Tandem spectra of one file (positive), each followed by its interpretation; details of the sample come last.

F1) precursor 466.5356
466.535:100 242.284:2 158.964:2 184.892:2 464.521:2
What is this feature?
Composition C32H68N+; not identified further. Retention time: 13.1 min.

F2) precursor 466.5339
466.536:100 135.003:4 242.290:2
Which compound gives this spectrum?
Composition C32H68N+; not identified further. A better scan would help confirm this. Retention time: 13.1 min.

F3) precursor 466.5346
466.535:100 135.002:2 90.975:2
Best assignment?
Best ion formula, uncertain: C32H68N+. A better scan would help confirm this. Retention time: 12.0 min.

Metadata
Source given for the study: food metagenome
Instrument: maXis
Study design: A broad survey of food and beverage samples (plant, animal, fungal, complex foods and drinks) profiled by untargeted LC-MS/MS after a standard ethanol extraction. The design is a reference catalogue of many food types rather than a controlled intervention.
This injection: food category: food_source_plant; material: Tea_oolong; extract: ethanol-water (19:1); method: C18 reverse phase UHPLC, ESI positive, Bruker maXis impact HD; setting: solid material, frozen
Project: GFOP - Food - Beverage - Data set 1
Repository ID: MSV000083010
